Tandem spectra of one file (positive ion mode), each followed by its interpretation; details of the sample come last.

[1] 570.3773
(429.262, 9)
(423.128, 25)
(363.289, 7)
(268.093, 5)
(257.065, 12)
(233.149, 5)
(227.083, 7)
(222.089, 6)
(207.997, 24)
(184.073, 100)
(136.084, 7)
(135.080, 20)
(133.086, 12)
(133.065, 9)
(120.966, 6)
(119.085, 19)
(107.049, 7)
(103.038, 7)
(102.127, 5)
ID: Fragments with one fitting formula: 119.085 C9H11+, 103.038 C4H7O3+. RT 11.9 min.

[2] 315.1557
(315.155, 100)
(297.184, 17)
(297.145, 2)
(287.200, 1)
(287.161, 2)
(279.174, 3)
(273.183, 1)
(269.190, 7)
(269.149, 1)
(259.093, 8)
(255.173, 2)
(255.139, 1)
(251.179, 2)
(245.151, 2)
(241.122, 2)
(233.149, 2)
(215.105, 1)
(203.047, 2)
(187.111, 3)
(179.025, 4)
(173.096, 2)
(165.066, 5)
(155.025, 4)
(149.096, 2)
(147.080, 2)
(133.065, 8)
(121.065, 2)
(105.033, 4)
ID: Mass differences fit H2O to 297.145, CO to 287.161, C4H8 to 259.093. RT 12.4 min.

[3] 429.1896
(355.200, 29)
(319.223, 7)
(133.101, 69) C10H13+
(133.064, 100) C9H9O+
(119.085, 61) C9H11+
(111.044, 5) C6H7O2+
ID: Tentative composition C24H29O7+. (p = 0.64). RT 11.6 min.

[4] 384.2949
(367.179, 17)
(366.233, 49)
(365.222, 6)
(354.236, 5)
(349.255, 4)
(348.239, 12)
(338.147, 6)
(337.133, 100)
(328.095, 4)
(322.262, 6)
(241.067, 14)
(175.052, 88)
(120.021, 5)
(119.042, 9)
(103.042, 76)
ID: The ion is C18H42NO7+. A better scan would help confirm this. Much of the strong signal is not assigned to this ion. RT 11.6 min.

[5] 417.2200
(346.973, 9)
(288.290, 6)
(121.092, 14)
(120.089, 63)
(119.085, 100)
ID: Candidate ion formulas, none certain: C23H33N2O3S+ 0.12. Fragments with one fitting formula: 119.085 C9H11+. RT 12.1 min.

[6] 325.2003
(325.200, 6) precursor
(307.169, 4)
(269.138, 7) C14H21O5+ loss of C4H8
(237.112, 94) C13H17O4+ loss of C5H12O
(233.141, 8)
(209.117, 100) C12H17O3+ loss of C6H12O2
(181.049, 5) C9H9O4+ loss of C9H20O
(133.101, 5) C10H13+ loss of C8H16O5
(91.054, 14) C7H7+
ID: C18H29O5+; most likely C18H28O5 as [M+H]+. No structure assigned. A better scan would help confirm this. (p = 0.75). RT 11.8 min.

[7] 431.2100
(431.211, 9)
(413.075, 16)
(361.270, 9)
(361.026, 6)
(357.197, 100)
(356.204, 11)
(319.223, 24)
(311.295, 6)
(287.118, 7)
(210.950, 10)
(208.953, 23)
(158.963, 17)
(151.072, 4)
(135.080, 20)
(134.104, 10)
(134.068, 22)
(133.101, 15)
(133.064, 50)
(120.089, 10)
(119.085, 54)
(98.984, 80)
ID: Fragments with one fitting formula: 133.101 C10H13+, 119.085 C9H11+. RT 11.6 min.

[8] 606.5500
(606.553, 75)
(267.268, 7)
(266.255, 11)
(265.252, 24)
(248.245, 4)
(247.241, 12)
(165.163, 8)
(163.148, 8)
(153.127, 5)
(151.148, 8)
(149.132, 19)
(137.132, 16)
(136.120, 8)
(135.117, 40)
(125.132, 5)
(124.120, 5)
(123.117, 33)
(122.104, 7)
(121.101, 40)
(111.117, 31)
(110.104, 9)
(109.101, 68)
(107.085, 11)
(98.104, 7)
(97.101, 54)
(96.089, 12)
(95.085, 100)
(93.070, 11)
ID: Fragments with one fitting formula: 165.163 C12H21+, 163.148 C12H19+, 151.148 C11H19+, 149.132 C11H17+, 137.132 C10H17+, 135.117 C10H15+, 125.132 C9H17+, 123.117 C9H15+, 121.101 C9H13+, 111.117 C8H15+, 109.101 C8H13+, 107.085 C8H11+, 97.101 C7H13+, 95.085 C7H11+, 93.070 C7H9+. RT 11.4 min.

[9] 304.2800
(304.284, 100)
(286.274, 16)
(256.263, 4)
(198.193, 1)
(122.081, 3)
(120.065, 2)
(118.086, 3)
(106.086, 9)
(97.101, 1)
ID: Fragments with one fitting formula: 97.101 C7H13+. RT 11.7 min.

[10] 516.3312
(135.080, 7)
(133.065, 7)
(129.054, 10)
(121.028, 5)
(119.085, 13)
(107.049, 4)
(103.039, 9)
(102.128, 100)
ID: Fragments with one fitting formula: 119.085 C9H11+, 103.039 C4H7O3+, 102.128 C6H16N+. RT 12.3 min.

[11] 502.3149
(461.327, 14)
(448.018, 11)
(409.103, 41)
(408.122, 15)
(403.227, 13) C27H31O3+ loss of C2H13NO3
(401.799, 11)
(366.038, 11)
(361.270, 16)
(306.379, 13)
(265.144, 17) C15H21O4+
(264.268, 15) C18H34N+
(254.295, 12)
(247.208, 17)
(221.117, 55) C13H17O3+
(214.981, 11)
(177.112, 19)
(165.089, 23)
(151.196, 11)
(143.878, 12)
(135.082, 13)
(133.086, 66)
(121.064, 12) C8H9O+
(121.028, 100) C7H5O2+
(119.085, 96) C9H11+
(107.049, 23) C7H7O+
(102.128, 20) C6H16N+
ID: Tentative composition C29H44NO6+. (p = 0.51). RT 12.1 min.

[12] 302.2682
(302.268, 100) precursor
(287.179, 3)
(284.258, 4) C17H34NO2+ loss of H2O
(256.263, 18) C16H34NO+ loss of CH2O2
(197.190, 33) C13H25O+ loss of C4H11NO2
(120.065, 54) C4H10NO3+ loss of C13H26
(102.055, 5) C4H8NO2+
ID: Tentatively CCCCCCCCCCCCCNC(C(=O)O)C(C)O or a related isomer (C17H35NO3, [M+H]+). Class: Carboxylic acids and derivatives. (p = 0.68). RT 11.7 min.
Ranked candidates for C17H35NO3 [M+H]+: CCCCCCCCCCCCCNC(C(=O)O)C(C)O, p=0.68; CCCCCCCCCCCC(C)NC(C(=O)O)C(C)O (in silico), p=0.05; something else, p=0.27

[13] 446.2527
(391.140, 15)
(360.025, 20)
(353.186, 34)
(350.130, 17)
(335.163, 21) C22H23O3+ loss of C3H13NO3
(333.975, 13)
(304.280, 10)
(301.048, 11)
(299.127, 19) C18H19O4+ loss of C7H17NO2
(251.038, 9)
(235.169, 69) C15H23O2+
(232.753, 9)
(229.123, 12) C15H17O2+
(220.971, 15)
(215.082, 10)
(135.080, 58) C9H11O+
(133.102, 12)
(133.065, 43) C9H9O+
(119.085, 100) C9H11+
(118.850, 10)
(107.049, 16) C7H7O+
ID: C25H36NO6+; most likely C25H32O6 as [M+NH4]+. No structure assigned. A better scan would help confirm this. (p = 0.70). RT 11.8 min.

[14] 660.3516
(493.258, 27) C30H37O6+ loss of C9H13NO2
(475.247, 22) C30H35O5+ loss of C9H15NO3
(325.179, 35) C21H25O3+
(209.117, 92) C12H17O3+ (piece *C(C)(C)c1ccc(OCC(O)CO)cc1)
(191.106, 77) C12H15O2+ (piece *C(C)(C)c1ccc(OCC2CO2)cc1)
(173.096, 51) C12H13O+
(135.080, 100) C9H11O+
(101.060, 8) C5H9O2+
ID: [M+NH4]+ of C39H46O8, probably CC(C)(c1ccc(OCC(O)CO)cc1)c1ccc(OCC(O)COc2ccc(C(C)(C)c3ccc(OCC4CO4)cc3)cc2)cc1. Class: Benzene and substituted derivatives. (p = 0.77). RT 11.6 min.
Ranked candidates for C39H46O8 [M+NH4]+: CC(C)(c1ccc(OCC(O)CO)cc1)c1ccc(OCC(O)COc2ccc(C(C)(C)c3ccc(OCC4CO4)cc3)cc2)cc1, p=0.77; something else, p=0.23

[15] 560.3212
(334.243, 6)
(323.162, 10) C21H23O3+
(305.153, 6) C21H21O2+
(259.155, 6) C13H23O5+
(191.106, 100) C12H15O2+
(185.117, 20) C10H17O3+
(185.080, 22) C9H13O4+
(173.096, 66) C12H13O+
(147.065, 5) C6H11O4+
(129.054, 38) C6H9O3+
(119.085, 12) C9H11+
(111.044, 45) C6H7O2+
(101.060, 11) C5H9O2+
ID: C31H46NO8+; most likely C31H42O8 as [M+NH4]+. No structure assigned. (p = 0.72). RT 12.5 min.

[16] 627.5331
(619.000, 23)
(609.318, 4)
(597.873, 5)
(597.159, 33)
(563.033, 7)
(341.266, 100) C20H37O4+
(269.179, 6)
ID: Tentative composition C41H71O4+. RT 11.8 min.

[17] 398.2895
(213.055, 6)
(134.068, 18)
(133.065, 29) C9H9O+
(120.089, 62)
(119.085, 100) C9H11+
ID: Tentative composition C22H40NO5+. A better scan would help confirm this. (p = 0.79). RT 12.0 min.

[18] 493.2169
(357.145, 6)
(325.178, 12)
(209.117, 34) C12H17O3+
(173.096, 7) C12H13O+
(135.080, 100) C9H11O+
(133.064, 10) C9H9O+
(107.049, 6) C7H7O+
ID: Tentative composition C27H34NaO7+. Another ion of the same compound would help confirm this. (p = 0.59). RT 12.5 min.

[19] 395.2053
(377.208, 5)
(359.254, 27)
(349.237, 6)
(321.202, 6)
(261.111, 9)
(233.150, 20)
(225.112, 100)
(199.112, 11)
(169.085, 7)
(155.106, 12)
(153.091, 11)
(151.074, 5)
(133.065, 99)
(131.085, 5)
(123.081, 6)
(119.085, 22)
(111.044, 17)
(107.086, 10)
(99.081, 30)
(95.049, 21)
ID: Fragments with one fitting formula: 119.085 C9H11+, 107.086 C8H11+. RT 12.2 min.

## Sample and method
Organism: Homo sapiens
Acquired on: LTQ Orbitrap Velos
Preparation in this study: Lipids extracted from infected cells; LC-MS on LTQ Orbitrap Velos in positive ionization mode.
Sample: dose: MOI 5; strain: 2B4; time: 12 h post-infection; material: cells; method: lipidomics, positive ionization, LTQ Orbitrap Velos; treatment: icSARS-CoV infection
Data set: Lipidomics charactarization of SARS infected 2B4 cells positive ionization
Tags: proteomics
